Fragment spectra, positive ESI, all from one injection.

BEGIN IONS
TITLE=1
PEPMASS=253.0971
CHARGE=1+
235.1321 3
210.0911 75 C14H12NO+ (HNCO lost)
208.0756 6 C14H10NO+ (CH3NO lost)
207.1015 13
195.1013 8
182.0963 21 C13H12N+ (C2HNO2 lost)
180.0806 100 C13H10N+ (C2H3NO2 lost)
169.1221 3
111.0803 3
END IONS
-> [M+H]+ of C15H12N2O2; best candidate, uncertain: Oxcarbazepine, NC(=O)N1c2ccccc2CC(=O)c2ccccc21. Likely class: Benzazepines. Estimated probability 0.59. Observed at 4.9 min.
Candidates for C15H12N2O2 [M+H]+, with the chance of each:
Oxcarbazepine, NC(=O)N1c2ccccc2CC(=O)c2ccccc21, p=59%
Carbamazepine-10,11-epoxide, NC(=O)N1c2ccccc2C2OC2c2ccccc21, p=19%
none of these, p=22%

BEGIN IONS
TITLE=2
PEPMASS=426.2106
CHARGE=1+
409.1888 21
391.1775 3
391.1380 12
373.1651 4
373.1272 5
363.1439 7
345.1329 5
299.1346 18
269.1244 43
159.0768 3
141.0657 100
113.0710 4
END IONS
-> Best ion formula, uncertain: C21H32NO8+. This spectrum alone may not be enough to confirm it. Some main peaks are unassigned, so the spectrum may be mixed. Observed at 4.9 min.

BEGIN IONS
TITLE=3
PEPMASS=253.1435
253.1424 44 C14H21O4+ (precursor)
235.1328 52 C14H19O3+ (H2O lost)
235.0964 100
235.0567 26
217.1213 35 C14H17O2+ (2 H2O lost)
217.0859 78
210.0913 71
207.1369 28 C13H19O2+ (CH2O2 lost)
207.1008 41 C12H15O3+ (C2H6O lost)
207.0652 40
193.1221 26 C12H17O2+ (C2H4O2 lost)
193.0856 29 C11H13O3+ (C3H8O lost)
189.1272 39 C13H17O+ (CH2O2 + H2O lost)
189.0908 31 C12H13O2+ (C2H8O2 lost)
180.0806 86
175.1118 25 C12H15O+ (C2H6O3 lost)
165.0909 34 C10H13O2+ (C4H8O2 lost)
161.0961 39 C11H13O+ (C3H8O3 lost)
151.0753 27 C9H11O2+
133.1012 27
126.0912 39
119.0855 27 C9H11+
END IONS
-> Likely formula C14H20O4 ([M+H]+, ion C14H21O4+). Estimated probability 0.75. Observed at 4.9 min.

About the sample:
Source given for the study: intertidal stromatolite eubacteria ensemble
MS platform: Q Exactive
Preparation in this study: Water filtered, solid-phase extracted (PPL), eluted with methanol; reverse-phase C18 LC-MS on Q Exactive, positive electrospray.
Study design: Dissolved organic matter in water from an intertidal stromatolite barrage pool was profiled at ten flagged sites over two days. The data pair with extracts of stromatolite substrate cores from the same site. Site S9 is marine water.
Site: S8
Setting: stromatolite barrage pool
Method: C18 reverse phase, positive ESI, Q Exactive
Material: pool water (dissolved organic matter)
Project: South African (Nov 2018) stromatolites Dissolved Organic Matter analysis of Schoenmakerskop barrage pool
